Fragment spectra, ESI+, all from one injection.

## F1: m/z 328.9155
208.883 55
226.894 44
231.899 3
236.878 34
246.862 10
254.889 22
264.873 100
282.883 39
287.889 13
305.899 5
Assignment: Reads as inorganic or metal-containing ion. Confidence 0.80. Retention 485 s.

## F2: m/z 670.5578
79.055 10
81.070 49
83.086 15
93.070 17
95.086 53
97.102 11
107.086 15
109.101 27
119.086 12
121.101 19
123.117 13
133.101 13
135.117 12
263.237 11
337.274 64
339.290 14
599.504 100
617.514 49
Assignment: Composition C39H76NO7+; not identified further. Confidence 0.96. Retention 420 s.
Peaks: 79.055 C6H7+; 81.070 C6H9+; 83.086 C6H11+; 93.070 C7H9+; 95.086 C7H11+; 97.102 C7H13+; 107.086 C8H11+; 109.101 C8H13+; 119.086 C9H11+; 121.101 C9H13+; 123.117 C9H15+; 133.101 C10H13+; 135.117 C10H15+; 339.290 C21H39O3+

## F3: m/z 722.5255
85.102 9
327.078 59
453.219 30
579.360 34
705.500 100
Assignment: Best ion formula, uncertain: C45H73NO4P+. Retention 439 s.

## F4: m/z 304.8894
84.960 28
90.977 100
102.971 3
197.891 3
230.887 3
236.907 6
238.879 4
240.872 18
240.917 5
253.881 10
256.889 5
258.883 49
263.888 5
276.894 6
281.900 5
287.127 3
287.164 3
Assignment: Reads as inorganic or metal-containing ion. Confidence 0.80. Retention 485 s.

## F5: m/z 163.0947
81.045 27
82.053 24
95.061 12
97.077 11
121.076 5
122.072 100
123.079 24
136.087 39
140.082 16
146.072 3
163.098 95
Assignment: By mass alone: 97.077 C5H9N2+, 95.061 C5H7N2+, 81.045 C4H5N2+. Retention 408 s.

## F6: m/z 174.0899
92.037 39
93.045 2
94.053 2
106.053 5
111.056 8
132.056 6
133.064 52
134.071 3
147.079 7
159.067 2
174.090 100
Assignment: Mass differences fit HCN to 147.079. By mass alone: 134.071 C7H8N3+, 132.056 C7H6N3+. Retention 460 s.

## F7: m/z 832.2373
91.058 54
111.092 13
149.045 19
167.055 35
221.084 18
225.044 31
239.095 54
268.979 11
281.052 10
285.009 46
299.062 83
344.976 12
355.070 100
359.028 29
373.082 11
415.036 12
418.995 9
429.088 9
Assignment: By mass alone: 111.092 C6H11N2+. Retention 434 s.

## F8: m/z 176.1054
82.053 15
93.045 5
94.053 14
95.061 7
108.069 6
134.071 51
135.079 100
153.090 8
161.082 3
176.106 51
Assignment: By mass alone: 134.071 C7H8N3+. Retention 424 s.

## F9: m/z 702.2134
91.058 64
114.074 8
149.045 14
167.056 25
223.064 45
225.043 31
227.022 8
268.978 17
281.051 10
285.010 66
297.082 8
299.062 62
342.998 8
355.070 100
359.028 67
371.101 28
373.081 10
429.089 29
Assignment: Reads as siloxane background ion. Confidence 0.95. Retention 420 s.

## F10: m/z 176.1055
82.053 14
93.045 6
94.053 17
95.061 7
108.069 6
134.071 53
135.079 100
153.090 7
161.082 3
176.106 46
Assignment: By mass alone: 134.071 C7H8N3+. Retention 470 s.

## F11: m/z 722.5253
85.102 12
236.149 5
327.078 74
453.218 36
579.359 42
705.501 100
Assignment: Best ion formula, uncertain: C45H73NO4P+. Retention 408 s.

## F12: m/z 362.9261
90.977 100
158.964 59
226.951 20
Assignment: Reads as inorganic or metal-containing ion. Confidence 0.80. Retention 483 s.

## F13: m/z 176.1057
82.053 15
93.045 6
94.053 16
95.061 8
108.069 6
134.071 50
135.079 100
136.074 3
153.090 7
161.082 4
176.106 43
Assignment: By mass alone: 134.071 C7H8N3+. Retention 448 s.

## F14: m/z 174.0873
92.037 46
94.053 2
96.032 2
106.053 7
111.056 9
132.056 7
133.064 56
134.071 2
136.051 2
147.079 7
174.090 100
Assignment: By mass alone: 111.056 C5H7N2O+. Retention 409 s.

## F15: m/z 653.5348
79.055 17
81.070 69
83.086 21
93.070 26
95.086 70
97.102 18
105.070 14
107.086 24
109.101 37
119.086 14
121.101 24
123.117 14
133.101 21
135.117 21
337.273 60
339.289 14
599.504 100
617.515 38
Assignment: Best ion formula, uncertain: C39H73O7+. Retention 419 s.
Peaks: 79.055 C6H7+; 81.070 C6H9+; 83.086 C6H11+; 93.070 C7H9+; 95.086 C7H11+; 97.102 C7H13+; 105.070 C8H9+; 107.086 C8H11+; 109.101 C8H13+; 119.086 C9H11+; 121.101 C9H13+; 123.117 C9H15+; 133.101 C10H13+; 135.117 C10H15+; 599.504 C39H67O4+ loss of 3 H2O; 617.515 C39H69O5+ loss of 2 H2O

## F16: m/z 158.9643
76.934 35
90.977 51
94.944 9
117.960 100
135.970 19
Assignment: Reads as inorganic or metal-containing ion. Confidence 0.80. Retention 484 s.

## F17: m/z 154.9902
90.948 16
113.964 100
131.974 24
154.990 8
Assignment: Reads as inorganic or metal-containing ion. Confidence 0.80. Retention 484 s.

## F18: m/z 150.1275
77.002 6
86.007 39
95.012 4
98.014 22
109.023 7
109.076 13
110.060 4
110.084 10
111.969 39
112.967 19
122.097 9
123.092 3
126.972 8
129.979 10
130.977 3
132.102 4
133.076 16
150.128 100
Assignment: Best ion formula, uncertain: C10H16N+. This spectrum alone may not be enough to confirm it. Retention 483 s.

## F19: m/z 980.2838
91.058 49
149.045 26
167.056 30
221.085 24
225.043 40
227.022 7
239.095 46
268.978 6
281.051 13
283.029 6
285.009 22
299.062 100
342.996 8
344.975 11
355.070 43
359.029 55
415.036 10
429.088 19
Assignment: Not annotated. Retention 445 s.

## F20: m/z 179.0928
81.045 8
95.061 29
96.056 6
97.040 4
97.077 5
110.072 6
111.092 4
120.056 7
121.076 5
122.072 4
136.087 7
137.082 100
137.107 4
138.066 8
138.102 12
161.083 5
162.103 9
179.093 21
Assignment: C8H11N4O+; most likely C8H10N4O as [M+H]+. No structure assigned. Confidence 0.82. Retention 453 s.
Peaks: 81.045 C4H5N2+ loss of C4H6N2O; 95.061 C5H7N2+ loss of C3H4N2O; 96.056 C4H6N3+ loss of C4H5NO; 97.040 C4H5N2O+ loss of C4H6N2; 97.077 C5H9N2+ loss of C3H2N2O; 110.072 C5H8N3+ loss of C3H3NO; 111.092 C6H11N2+ loss of C2N2O; 120.056 C6H6N3+ loss of C2H5NO; 121.076 C7H9N2+ loss of CH2N2O; 122.072 C6H8N3+ loss of C2H3NO; 136.087 C7H10N3+ loss of HNCO; 137.082 C6H9N4+ loss of C2H2O; 138.066 C6H8N3O+ loss of C2H3N; 161.083 C8H9N4+ loss of H2O; 179.093 C8H11N4O+ (precursor)

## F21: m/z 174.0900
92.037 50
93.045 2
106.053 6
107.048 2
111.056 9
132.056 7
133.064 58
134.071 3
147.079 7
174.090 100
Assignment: Mass differences fit HCN to 147.079. By mass alone: 132.056 C7H6N3+. Retention 431 s.

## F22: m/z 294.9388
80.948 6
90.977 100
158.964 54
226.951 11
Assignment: Reads as inorganic or metal-containing ion. Confidence 0.80. Retention 483 s.

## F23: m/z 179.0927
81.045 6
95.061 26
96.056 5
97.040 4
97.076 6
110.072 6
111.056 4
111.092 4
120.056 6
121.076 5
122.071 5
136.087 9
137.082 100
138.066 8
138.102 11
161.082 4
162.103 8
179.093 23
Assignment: C8H11N4O+; most likely C8H10N4O as [M+H]+. No structure assigned. Confidence 0.78. Retention 473 s.
Candidates for C8H10N4O [M+H]+, with the chance of each: CC(=O)Nc1c(C#N)c(C)nn1C (in silico), p=0.11; none of these, p=0.89
Peaks: 81.045 C4H5N2+ loss of C4H6N2O; 95.061 C5H7N2+ loss of C3H4N2O; 96.056 C4H6N3+ loss of C4H5NO; 97.076 C5H9N2+ loss of C3H2N2O; 110.072 C5H8N3+ loss of C3H3NO; 120.056 C6H6N3+ loss of C2H5NO; 121.076 C7H9N2+ loss of CH2N2O; 122.071 C6H8N3+ loss of C2H3NO; 136.087 C7H10N3+ loss of HNCO; 137.082 C6H9N4+ loss of C2H2O; 138.066 C6H8N3O+ loss of C2H3N; 161.082 C8H9N4+ loss of H2O; 179.093 C8H11N4O+ (precursor)

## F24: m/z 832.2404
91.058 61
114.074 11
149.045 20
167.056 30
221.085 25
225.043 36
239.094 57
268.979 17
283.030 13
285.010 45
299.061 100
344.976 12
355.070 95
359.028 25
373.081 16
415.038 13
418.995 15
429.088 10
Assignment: Reads as siloxane background ion. Confidence 0.95. Retention 413 s.

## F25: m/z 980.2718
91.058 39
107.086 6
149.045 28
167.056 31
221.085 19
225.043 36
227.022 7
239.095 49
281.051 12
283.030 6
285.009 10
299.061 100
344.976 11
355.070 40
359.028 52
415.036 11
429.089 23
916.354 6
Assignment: By mass alone: 107.086 C8H11+. Retention 420 s.

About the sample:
Acquired on: Q Exactive
Run type: blank
Method: after instrument restart
Study: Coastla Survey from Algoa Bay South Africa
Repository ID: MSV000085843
